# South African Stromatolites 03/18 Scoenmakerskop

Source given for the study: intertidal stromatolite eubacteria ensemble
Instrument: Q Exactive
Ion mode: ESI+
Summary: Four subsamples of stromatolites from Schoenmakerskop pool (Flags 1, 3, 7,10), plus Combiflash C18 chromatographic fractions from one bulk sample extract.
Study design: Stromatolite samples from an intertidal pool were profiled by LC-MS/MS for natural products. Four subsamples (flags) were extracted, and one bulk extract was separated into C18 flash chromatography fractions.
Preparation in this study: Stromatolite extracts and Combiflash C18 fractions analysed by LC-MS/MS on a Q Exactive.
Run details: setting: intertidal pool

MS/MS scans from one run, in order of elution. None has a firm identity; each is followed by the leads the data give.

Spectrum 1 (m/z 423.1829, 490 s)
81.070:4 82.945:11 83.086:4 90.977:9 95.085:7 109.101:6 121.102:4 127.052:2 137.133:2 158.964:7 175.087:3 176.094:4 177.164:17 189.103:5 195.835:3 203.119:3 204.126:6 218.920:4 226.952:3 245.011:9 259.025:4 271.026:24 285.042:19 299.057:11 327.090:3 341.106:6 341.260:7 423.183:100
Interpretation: By mass alone: 137.133 C10H17+, 109.101 C8H13+, 95.085 C7H11+, 83.086 C6H11+, 81.070 C6H9+.

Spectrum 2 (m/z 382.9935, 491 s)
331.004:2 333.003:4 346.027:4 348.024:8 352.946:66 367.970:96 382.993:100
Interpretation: Reads as inorganic or metal-containing ion.

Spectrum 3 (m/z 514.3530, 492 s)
81.070:11 [C6H9+] 85.065:7 [C5H9O+] 91.054:7 [C7H7+] 93.070:23 [C7H9+] 95.086:9 [C7H11+] 105.070:16 [C8H9+] 107.086:10 [C8H11+] 109.101:6 [C8H13+] 111.081:4 119.086:9 [C9H11+] 121.101:9 133.101:7 [C10H13+] 135.117:5 [C10H15+] 145.101:5 [C11H13+] 147.117:5 [C11H15+] 149.133:4 151.075:6 [C9H11O2+] 154.062:4 159.117:6 [C12H15+] 161.133:11 [C12H17+] 169.086:5 [C9H13O3+] 173.132:4 [C13H17+] 181.086:7 [C10H13O3+] 195.102:4 [C11H15O3+] 197.081:100 [C10H13O4+] 231.102:8 [C14H15O3+] 235.097:4 237.112:7 [C13H17O4+]
Interpretation: Best ion formula, uncertain: C31H48NO5+.

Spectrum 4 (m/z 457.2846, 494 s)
95.086:3 121.101:4 155.020:2 194.150:3 289.098:16 [C16H18O3P+] 313.033:3 345.161:52 [C20H26O3P+] 345.201:4 401.224:100 [C24H34O3P+] 457.284:17 [precursor]
Interpretation: Likely formula C28H41O3P ([M+H]+, ion C28H42O3P+).
Ranked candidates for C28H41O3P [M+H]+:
- CC(C)(C)c1cc(C(C)(C)C)c2op(O)oc3c(C(C)(C)C)cc(C(C)(C)C)cc3c2c1 (27%)
- none of these (73%)

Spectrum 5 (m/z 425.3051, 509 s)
90.977:5 149.024:3 201.055:41 [C12H9O3+] 220.934:3 239.107:4 [C16H15O2+] 257.118:100 [C16H17O3+] 288.923:2 295.169:6 [C20H23O2+] 313.180:71 [C20H25O3+] 425.300:6
Interpretation: Best ion formula, uncertain: C28H41O3+.

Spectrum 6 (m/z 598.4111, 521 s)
81.070:11 [C6H9+] 85.065:5 [C5H9O+] 93.070:7 [C7H9+] 95.086:10 [C7H11+] 105.070:4 107.086:7 [C8H11+] 109.101:7 [C8H13+] 119.086:4 [C9H11+] 121.101:11 123.117:4 127.075:3 133.101:5 [C10H13+] 135.117:5 [C10H15+] 147.117:4 [C11H15+] 149.134:5 [C11H17+] 151.076:4 [C9H11O2+] 154.063:4 159.117:3 161.133:4 [C12H17+] 169.086:4 [C9H13O3+] 173.133:3 181.086:5 [C10H13O3+] 197.081:100 [C10H13O4+] 205.087:3 211.096:3 219.103:4 [C13H15O3+] 231.102:3 237.112:9 [C13H17O4+]
Interpretation: Likely formula C36H52O6 ([M+NH4]+, ion C36H56NO6+).

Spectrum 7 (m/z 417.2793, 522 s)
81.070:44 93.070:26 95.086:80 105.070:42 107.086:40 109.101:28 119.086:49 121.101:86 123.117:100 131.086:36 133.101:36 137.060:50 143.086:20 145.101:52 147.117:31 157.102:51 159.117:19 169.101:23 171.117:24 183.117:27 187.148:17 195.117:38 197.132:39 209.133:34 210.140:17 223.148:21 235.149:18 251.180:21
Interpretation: Ranked ion formulas (unconfirmed): C29H37O2+, score 0.86. Under C29H37O2+: fragments: 251.180 C19H23+, 235.149 C18H19+, 223.148 C17H19+, 209.133 C16H17+, 197.132 C15H17+, 195.117 C15H15+, 187.148 C14H19+, 183.117 C14H15+, 171.117 C13H15+, 169.101 C13H13+, 159.117 C12H15+, 157.102 C12H13+, 147.117 C11H15+, 145.101 C11H13+, 143.086 C11H11+, 137.060 C8H9O2+, 133.101 C10H13+, 131.086 C10H11+, 123.117 C9H15+, 119.086 C9H11+, 109.101 C8H13+, 107.086 C8H11+, 105.070 C8H9+, 95.086 C7H11+, 93.070 C7H9+, 81.070 C6H9+.

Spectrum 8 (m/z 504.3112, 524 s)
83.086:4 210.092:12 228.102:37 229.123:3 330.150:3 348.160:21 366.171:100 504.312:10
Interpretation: Ranked ion formulas (unconfirmed): C32H42NO4+, score 0.84. The first would be C32H41NO4 as [M+H]+. Under C32H42NO4+: fragments: 366.171 C22H24NO4+, 348.160 C22H22NO3+, 228.102 C14H14NO2+, 210.092 C14H12NO+.

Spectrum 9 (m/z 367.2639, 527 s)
79.055:20 [C6H7+] 81.070:73 [C6H9+] 91.054:23 [C7H7+] 93.070:82 [C7H9+] 95.049:38 [C6H7O+] 95.086:100 [C7H11+] 97.065:17 [C6H9O+] 105.070:23 [C8H9+] 107.086:86 [C8H11+] 109.065:31 [C7H9O+] 109.101:39 [C8H13+] 119.086:36 [C9H11+] 121.101:72 123.117:30 [C9H15+] 131.086:18 133.101:22 [C10H13+] 135.081:20 135.117:16 [C10H15+] 137.133:48 [C10H17+] 143.086:17 145.101:17 147.117:16 [C11H15+] 149.133:15 [C11H17+] 157.102:23 159.117:27 161.096:55 184.890:18 326.342:26
Interpretation: Best ion formula, uncertain: C20H40NaO2S+. Another ion of the same compound would help confirm this.

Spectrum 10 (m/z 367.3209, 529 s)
79.055:9 [C6H7+] 81.070:88 [C6H9+] 83.086:18 [C6H11+] 91.054:5 [C7H7+] 93.070:15 [C7H9+] 95.086:100 [C7H11+] 97.065:6 [C6H9O+] 97.101:12 [C7H13+] 105.070:6 [C8H9+] 107.086:22 [C8H11+] 109.101:65 [C8H13+] 113.096:6 [C7H13O+] 119.086:9 [C9H11+] 121.101:18 123.117:33 [C9H15+] 133.101:9 [C10H13+] 135.117:8 [C10H15+] 137.132:14 [C10H17+] 145.101:7 [C11H13+] 149.133:6 [C11H17+] 151.148:7 [C11H19+] 159.117:6 [C12H15+] 161.096:6 [C11H13O+] 184.890:7 223.205:6 [C15H27O+] 317.284:13 [C22H37O+] 326.343:12 335.295:56 [C22H39O2+]
Interpretation: Tentatively the lipid FA 22:2;O methyl ester (C23H42O3, [M+H]+).

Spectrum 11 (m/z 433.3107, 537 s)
79.055:13 [C6H7+] 81.070:20 [C6H9+] 91.054:14 [C7H7+] 93.070:30 [C7H9+] 95.086:30 [C7H11+] 105.070:26 [C8H9+] 107.086:25 [C8H11+] 109.102:12 [C8H13+] 119.086:31 [C9H11+] 121.101:20 123.080:16 [C8H11O+] 131.086:27 [C10H11+] 133.101:24 [C10H13+] 135.081:36 [C9H11O+] 143.086:21 [C11H11+] 145.101:64 [C11H13+] 149.096:23 [C10H13O+] 157.101:29 [C12H13+] 159.117:17 [C12H15+] 161.097:13 [C11H13O+] 169.101:12 [C13H13+] 171.117:13 [C13H15+] 187.148:17 [C14H19+] 197.133:21 [C15H17+] 205.159:100 [C14H21O+] 215.143:56 [C15H19O+] 284.214:19 [C20H28O+•] 433.311:32 [precursor]
Interpretation: Best ion formula, uncertain: C30H41O2+. Class: Prenol lipids.

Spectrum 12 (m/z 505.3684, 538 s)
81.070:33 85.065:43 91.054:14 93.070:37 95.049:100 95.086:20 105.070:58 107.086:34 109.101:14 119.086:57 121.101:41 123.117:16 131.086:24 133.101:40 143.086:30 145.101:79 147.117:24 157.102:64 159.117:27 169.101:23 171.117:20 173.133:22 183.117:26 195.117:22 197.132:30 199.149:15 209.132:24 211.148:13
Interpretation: Ranked ion formulas (unconfirmed): C34H49O3+, score 0.85. Under C34H49O3+: peaks explained: 211.148 C16H19+, 209.132 C16H17+, 199.149 C15H19+, 197.132 C15H17+, 195.117 C15H15+, 183.117 C14H15+, 173.133 C13H17+, 171.117 C13H15+, 169.101 C13H13+, 159.117 C12H15+, 157.102 C12H13+, 147.117 C11H15+, 145.101 C11H13+, 143.086 C11H11+, 133.101 C10H13+, 131.086 C10H11+, 123.117 C9H15+, 119.086 C9H11+, 109.101 C8H13+, 107.086 C8H11+, 105.070 C8H9+, 95.086 C7H11+, 95.049 C6H7O+, 93.070 C7H9+, 91.054 C7H7+, 85.065 C5H9O+, 81.070 C6H9+.

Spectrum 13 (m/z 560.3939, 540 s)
81.070:11 [C6H9+] 91.054:6 [C7H7+] 93.070:11 [C7H9+] 95.086:9 [C7H11+] 105.070:16 [C8H9+] 107.085:13 [C8H11+] 109.102:5 [C8H13+] 119.086:9 [C9H11+] 121.101:8 125.096:10 [C8H13O+] 131.086:4 [C10H11+] 133.102:6 [C10H13+] 135.117:6 [C10H15+] 145.101:11 [C11H13+] 147.117:8 [C11H15+] 149.133:6 [C11H17+] 151.076:6 [C9H11O2+] 159.117:12 [C12H15+] 161.133:65 [C12H17+] 169.086:5 [C9H13O3+] 173.133:7 [C13H17+] 181.086:6 [C10H13O3+] 197.081:100 [C10H13O4+] 229.196:5 [C17H25+] 231.102:4 [C14H15O3+] 237.113:5 [C13H17O4+] 479.312:4 496.341:5 [C31H46NO4+]
Interpretation: Best ion formula, uncertain: C33H54NO6+.

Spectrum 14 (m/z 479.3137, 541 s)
93.877:4 95.086:5 [C7H11+] 105.070:7 [C8H9+] 109.102:6 [C8H13+] 119.041:4 119.085:6 [C9H11+] 121.101:6 133.101:7 [C10H13+] 135.117:5 [C10H15+] 145.102:6 [C11H13+] 147.117:9 [C11H15+] 157.102:4 [C12H13+] 159.117:6 [C12H15+] 161.133:44 [C12H17+] 173.133:6 [C13H17+] 174.817:4 197.081:100 [C10H13O4+] 215.180:6 [C16H23+] 281.006:5 461.312:6 479.307:8
Interpretation: Best ion formula, uncertain: C29H44NaO4+. Another ion of the same compound would help confirm this.

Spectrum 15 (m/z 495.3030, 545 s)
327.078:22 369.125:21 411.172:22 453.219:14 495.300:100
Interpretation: Best ion formula, uncertain: C29H45NaO3P+. Another ion of the same compound would help confirm this.

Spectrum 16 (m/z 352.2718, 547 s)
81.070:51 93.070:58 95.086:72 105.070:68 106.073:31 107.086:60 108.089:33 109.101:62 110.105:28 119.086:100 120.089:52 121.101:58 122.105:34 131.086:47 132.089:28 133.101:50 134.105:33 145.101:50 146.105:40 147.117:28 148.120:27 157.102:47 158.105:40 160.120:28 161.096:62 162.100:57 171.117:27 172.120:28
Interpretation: Best ion formula, uncertain: C25H35O+. What was isolated is the M+1 isotope of that ion.

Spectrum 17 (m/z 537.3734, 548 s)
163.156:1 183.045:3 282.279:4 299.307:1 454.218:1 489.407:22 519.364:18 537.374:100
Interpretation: Ranked ion formulas (unconfirmed): C30H53N2O4S+, score 0.36. Precursor loses H2O to 519.364.

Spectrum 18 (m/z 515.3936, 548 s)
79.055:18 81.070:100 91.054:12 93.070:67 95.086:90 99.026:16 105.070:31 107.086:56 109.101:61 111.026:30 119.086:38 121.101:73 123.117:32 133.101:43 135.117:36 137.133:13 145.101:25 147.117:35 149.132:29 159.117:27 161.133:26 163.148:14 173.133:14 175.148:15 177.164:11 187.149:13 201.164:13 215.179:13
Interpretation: Ranked ion formulas (unconfirmed): C29H55O7+, score 0.43. By mass alone: 173.133 C13H17+, 163.148 C12H19+, 161.133 C12H17+, 159.117 C12H15+, 149.132 C11H17+, 147.117 C11H15+, 145.101 C11H13+, 137.133 C10H17+, 135.117 C10H15+, 133.101 C10H13+, 123.117 C9H15+, 119.086 C9H11+, 109.101 C8H13+, 107.086 C8H11+, 105.070 C8H9+, 95.086 C7H11+, 93.070 C7H9+, 91.054 C7H7+, 81.070 C6H9+, 79.055 C6H7+.

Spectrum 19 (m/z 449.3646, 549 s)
81.070:37 [C6H9+] 83.086:39 [C6H11+] 85.101:21 [C6H13+] 91.904:9 93.070:11 [C7H9+] 95.086:44 [C7H11+] 97.101:41 [C7H13+] 99.044:17 [C5H7O2+] 105.070:7 [C8H9+] 107.086:8 [C8H11+] 109.101:54 [C8H13+] 111.044:85 [C6H7O2+] 111.117:38 [C8H15+] 121.101:11 123.044:7 [C7H7O2+] 123.117:17 [C9H15+] 125.133:11 [C9H17+] 127.039:100 [C6H7O3+] 135.117:7 [C10H15+] 137.060:29 [C8H9O2+] 137.133:9 [C10H17+] 153.055:34 [C8H9O3+] 165.055:17 [C9H9O3+] 171.065:16 [C8H11O4+] 171.116:9 [C13H15+] 183.065:7 [C9H11O4+] 385.347:8 [C27H45O+] 431.352:13 [C28H47O3+]
Interpretation: Likely formula C28H48O4 ([M+H]+, ion C28H49O4+).
Ranked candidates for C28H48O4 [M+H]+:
- 4-hydroxy-6-(2-oxotricosyl)pyran-2-one, CCCCCCCCCCCCCCCCCCCCCC(=O)Cc1cc(O)cc(=O)o1 (49%)
- CC(=O)C1(O)C(C)=C(C)C(=O)C12CCC(CCCC(C)CCCC(C)CCCC(C)C)O2 (10%)
- CCCCC=CCCCCCCCCCCCCCCCCC1(O)C(=O)C=CC(=O)C1O (in silico) (3%)
- none of these (38%)
